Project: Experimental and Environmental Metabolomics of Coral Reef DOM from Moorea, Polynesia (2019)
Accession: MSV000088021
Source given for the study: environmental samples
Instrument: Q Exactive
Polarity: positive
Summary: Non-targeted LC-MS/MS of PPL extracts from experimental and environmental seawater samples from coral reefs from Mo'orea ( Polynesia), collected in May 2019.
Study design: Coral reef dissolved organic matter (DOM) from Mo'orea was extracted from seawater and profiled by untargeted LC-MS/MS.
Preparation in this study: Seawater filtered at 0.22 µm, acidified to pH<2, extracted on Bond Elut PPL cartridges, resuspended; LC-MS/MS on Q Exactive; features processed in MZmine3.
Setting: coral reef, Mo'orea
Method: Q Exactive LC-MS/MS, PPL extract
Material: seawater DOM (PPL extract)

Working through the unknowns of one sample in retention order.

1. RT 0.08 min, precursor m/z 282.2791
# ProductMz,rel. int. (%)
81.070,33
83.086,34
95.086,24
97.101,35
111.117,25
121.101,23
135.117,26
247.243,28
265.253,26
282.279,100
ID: A weak lead: FA 18:1 amide, C18H35NO, [M+H]+. Estimated probability 0.62.
Peaks: 282.279: C18H36NO+ (precursor); 265.253: C18H33O+ (NH3 lost); 247.243: C18H31+ (H2O + NH3 lost); 135.117: C10H15+; 111.117: C8H15+; 97.101: C7H13+; 95.086: C7H11+; 83.086: C6H11+; 81.070: C6H9+

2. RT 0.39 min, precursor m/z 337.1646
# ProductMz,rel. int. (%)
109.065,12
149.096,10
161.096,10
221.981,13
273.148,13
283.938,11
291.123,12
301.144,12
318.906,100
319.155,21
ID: C18H25O6+; most likely C18H24O6 as [M+H]+. No structure assigned. Much of the strong signal is not assigned to this ion.

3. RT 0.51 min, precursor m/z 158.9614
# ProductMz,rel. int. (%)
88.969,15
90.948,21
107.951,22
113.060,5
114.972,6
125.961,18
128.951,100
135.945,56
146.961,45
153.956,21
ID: Likely inorganic or metal-containing ion. Estimated probability 0.80.

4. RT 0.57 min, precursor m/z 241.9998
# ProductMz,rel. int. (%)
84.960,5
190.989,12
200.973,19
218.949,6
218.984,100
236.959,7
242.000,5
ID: Likely inorganic or metal-containing ion. Estimated probability 0.80.

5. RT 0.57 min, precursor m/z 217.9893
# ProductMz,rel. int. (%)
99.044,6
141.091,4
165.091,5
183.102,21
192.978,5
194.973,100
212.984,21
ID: Likely inorganic or metal-containing ion. Estimated probability 0.80.

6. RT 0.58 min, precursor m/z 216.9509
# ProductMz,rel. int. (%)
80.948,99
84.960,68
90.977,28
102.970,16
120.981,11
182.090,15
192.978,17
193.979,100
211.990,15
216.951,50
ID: Likely inorganic or metal-containing ion. Estimated probability 0.80.

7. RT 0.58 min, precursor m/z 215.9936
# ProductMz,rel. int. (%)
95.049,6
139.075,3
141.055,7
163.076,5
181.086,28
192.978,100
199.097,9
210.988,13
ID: Likely inorganic or metal-containing ion. A better scan would help confirm this. Estimated probability 0.78.

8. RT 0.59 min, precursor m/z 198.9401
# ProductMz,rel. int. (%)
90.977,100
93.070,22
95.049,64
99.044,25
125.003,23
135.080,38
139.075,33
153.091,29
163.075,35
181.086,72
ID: Likely inorganic or metal-containing ion. A better scan would help confirm this. Estimated probability 0.78.

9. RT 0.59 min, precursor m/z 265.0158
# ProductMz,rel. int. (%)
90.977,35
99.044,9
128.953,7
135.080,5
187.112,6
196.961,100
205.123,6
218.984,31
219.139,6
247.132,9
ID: Likely inorganic or metal-containing ion. Estimated probability 0.80.

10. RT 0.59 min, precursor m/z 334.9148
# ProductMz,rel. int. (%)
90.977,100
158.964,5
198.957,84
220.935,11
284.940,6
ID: Likely inorganic or metal-containing ion. Estimated probability 0.80.

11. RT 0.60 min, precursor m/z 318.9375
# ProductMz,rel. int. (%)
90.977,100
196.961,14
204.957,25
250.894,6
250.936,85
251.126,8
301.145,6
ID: Likely inorganic or metal-containing ion. Estimated probability 0.80.

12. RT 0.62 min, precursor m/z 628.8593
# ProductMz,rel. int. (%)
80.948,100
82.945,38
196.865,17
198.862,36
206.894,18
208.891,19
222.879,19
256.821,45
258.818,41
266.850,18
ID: Likely inorganic or metal-containing ion. Estimated probability 0.80.

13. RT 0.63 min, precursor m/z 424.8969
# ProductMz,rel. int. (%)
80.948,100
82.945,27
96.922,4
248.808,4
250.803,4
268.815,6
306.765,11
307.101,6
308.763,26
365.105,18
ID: Likely inorganic or metal-containing ion. Estimated probability 0.80.

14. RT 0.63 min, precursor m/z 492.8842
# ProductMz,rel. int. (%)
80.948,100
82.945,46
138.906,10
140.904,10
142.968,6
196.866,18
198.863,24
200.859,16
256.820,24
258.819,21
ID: Likely inorganic or metal-containing ion. Estimated probability 0.80.

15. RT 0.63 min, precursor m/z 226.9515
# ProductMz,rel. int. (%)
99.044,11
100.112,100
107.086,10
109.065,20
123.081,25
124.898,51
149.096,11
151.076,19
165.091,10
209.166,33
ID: Probably not a sample metabolite as such: salt cluster ion, C3H3O6Na4+. A better scan would help confirm this. Estimated probability 0.95.

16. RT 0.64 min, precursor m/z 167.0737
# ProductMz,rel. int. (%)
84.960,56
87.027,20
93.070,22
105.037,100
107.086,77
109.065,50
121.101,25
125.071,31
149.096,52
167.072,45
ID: Ion formula C6H15O3S+; adduct and structure open. A better scan would help confirm this. Much of the strong signal is not assigned to this ion.

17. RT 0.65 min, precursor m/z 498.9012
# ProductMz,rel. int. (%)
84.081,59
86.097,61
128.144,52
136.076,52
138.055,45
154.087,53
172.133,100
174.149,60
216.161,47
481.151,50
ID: Likely inorganic or metal-containing ion. A better scan would help confirm this. Estimated probability 0.78.

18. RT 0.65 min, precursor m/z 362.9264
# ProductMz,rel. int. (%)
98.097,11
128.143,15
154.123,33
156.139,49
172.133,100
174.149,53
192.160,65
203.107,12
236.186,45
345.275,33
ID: Likely inorganic or metal-containing ion. A better scan would help confirm this. Estimated probability 0.78.

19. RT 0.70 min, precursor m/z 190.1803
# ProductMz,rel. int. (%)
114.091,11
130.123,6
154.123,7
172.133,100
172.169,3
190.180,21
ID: Best ion formula, uncertain: C10H24NO2+. Much of the strong signal is not assigned to this ion.

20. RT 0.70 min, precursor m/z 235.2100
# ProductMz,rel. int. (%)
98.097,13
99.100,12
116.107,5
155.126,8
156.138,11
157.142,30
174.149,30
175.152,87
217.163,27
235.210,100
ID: Ion formula C12H28NO3+; adduct and structure open. What was isolated is the M+1 isotope of that ion.

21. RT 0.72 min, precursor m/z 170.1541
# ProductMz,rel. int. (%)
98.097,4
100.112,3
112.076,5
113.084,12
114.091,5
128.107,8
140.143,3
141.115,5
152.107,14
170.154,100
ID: C10H20NO+; most likely C10H19NO as [M+H]+. No structure assigned. Estimated probability 0.94.
Peaks: 170.154: C10H20NO+ (precursor); 140.143: C9H18N+ (CH2O lost); 128.107: C7H14NO+ (C3H6 lost); 114.091: C6H12NO+ (C4H8 lost); 112.076: C6H10NO+ (C4H10 lost); 100.112: C6H14N+ (C4H6O lost); 98.097: C6H12N+ (C4H8O lost)

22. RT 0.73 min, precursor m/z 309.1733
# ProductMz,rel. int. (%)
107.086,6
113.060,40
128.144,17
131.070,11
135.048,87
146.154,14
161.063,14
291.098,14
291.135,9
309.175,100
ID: Fragments with one fitting formula: 131.070 C6H11O3+, 128.144 C8H18N+, 107.086 C8H11+. Formula: undetermined. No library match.

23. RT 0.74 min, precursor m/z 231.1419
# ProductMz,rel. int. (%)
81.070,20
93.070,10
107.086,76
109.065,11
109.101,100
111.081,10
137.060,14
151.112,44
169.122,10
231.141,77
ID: Ion formula C12H23O2S+; adduct and structure open. A better scan would help confirm this. Estimated probability 0.94.
Peaks: 231.141: C12H23O2S+ (precursor); 169.122: C10H17O2+ (C2H6S lost); 151.112: C10H15O+ (C2H8OS lost); 111.081: C7H11O+; 109.101: C8H13+; 109.065: C7H9O+; 107.086: C8H11+; 93.070: C7H9+; 81.070: C6H9+

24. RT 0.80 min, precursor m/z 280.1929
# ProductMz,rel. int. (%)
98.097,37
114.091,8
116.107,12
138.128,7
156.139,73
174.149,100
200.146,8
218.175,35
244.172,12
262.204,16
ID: Losses from the precursor: 2 H2O to 244.172. Fragments with one fitting formula: 174.149 C9H20NO2+, 156.139 C9H18NO+, 116.107 C6H14NO+. Formula: undetermined. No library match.

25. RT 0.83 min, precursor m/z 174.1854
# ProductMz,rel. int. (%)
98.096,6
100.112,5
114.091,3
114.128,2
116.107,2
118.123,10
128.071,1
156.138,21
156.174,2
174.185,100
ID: C10H24NO+; most likely C10H23NO as [M+H]+. No structure assigned.

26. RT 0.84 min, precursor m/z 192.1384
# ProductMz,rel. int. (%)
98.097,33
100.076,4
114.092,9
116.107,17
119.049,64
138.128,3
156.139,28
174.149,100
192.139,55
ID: Ion formula C12H18NO+; adduct and structure open.

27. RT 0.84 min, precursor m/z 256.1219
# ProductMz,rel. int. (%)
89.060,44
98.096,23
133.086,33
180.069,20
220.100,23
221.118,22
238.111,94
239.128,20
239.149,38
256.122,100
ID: C9H22NO5S+; most likely C9H21NO5S as [M+H]+. No structure assigned. Estimated probability 0.81.
Ranked candidates for C9H21NO5S [M+H]+: 0.10 3-[bis(2-hydroxypropyl)amino]propane-1-sulfonic acid, CC(O)CN(CCCS(=O)(=O)O)CC(C)O; 0.90 not listed
Peaks: 256.122: C9H22NO5S+ (precursor); 238.111: C9H20NO4S+ (H2O lost); 220.100: C9H18NO3S+ (2 H2O lost); 180.069: C6H14NO3S+ (C3H8O2 lost); 133.086: C6H13O3+; 98.096: C6H12N+; 89.060: C4H9O2+

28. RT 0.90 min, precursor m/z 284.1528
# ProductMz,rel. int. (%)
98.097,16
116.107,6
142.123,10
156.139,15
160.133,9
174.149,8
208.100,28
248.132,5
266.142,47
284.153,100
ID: Best ion formula, uncertain: C11H26NO5S+. Estimated probability 0.88.
Peaks: 284.153: C11H26NO5S+ (precursor); 266.142: C11H24NO4S+ (H2O lost); 248.132: C11H22NO3S+ (2 H2O lost); 208.100: C8H18NO3S+ (C3H8O2 lost); 174.149: C9H20NO2+; 160.133: C8H18NO2+; 156.139: C9H18NO+; 142.123: C8H16NO+; 116.107: C6H14NO+; 98.097: C6H12N+

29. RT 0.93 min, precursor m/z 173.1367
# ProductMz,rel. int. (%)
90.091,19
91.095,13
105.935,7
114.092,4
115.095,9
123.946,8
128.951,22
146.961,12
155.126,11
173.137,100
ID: Ion formula C9H18NO2+; adduct and structure open. What was isolated is the M+1 isotope of that ion.

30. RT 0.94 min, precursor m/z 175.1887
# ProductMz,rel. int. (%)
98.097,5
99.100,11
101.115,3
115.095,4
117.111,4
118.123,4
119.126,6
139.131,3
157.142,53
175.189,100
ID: Ion formula C10H24NO+; adduct and structure open. What was isolated is the M+1 isotope of that ion.

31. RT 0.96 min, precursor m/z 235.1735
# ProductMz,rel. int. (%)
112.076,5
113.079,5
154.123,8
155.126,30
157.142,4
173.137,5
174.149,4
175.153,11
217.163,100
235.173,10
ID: Ion formula C11H24NO4+; adduct and structure open. What was isolated is the M+1 isotope of that ion.

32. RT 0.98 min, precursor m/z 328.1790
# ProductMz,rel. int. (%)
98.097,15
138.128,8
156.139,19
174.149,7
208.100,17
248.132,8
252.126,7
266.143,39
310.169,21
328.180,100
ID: Losses from the precursor: H2O to 310.169. Fragments with one fitting formula: 174.149 C9H20NO2+, 156.139 C9H18NO+, 138.128 C9H16N+, 98.097 C6H12N+. Ranked ion formulas (unconfirmed): C13H30NO6S+ 0.19. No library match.

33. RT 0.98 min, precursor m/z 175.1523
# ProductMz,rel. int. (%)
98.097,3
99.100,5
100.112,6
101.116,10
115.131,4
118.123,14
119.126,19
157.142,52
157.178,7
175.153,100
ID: Ion formula C9H20NO2+; adduct and structure open. What was isolated is the M+1 isotope of that ion.

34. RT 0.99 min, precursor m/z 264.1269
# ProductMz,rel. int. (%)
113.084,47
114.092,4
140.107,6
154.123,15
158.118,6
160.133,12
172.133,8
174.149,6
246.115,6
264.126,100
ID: Ranked ion formulas (unconfirmed): C11H22NO4S+ 0.89. If right, neutral C11H21NO4S, [M+H]+. Assuming C11H22NO4S+: fragment formulas: 174.149 C9H20NO2+, 172.133 C9H18NO2+, 160.133 C8H18NO2+, 158.118 C8H16NO2+, 154.123 C9H16NO+, 140.107 C8H14NO+, 114.092 C6H12NO+. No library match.
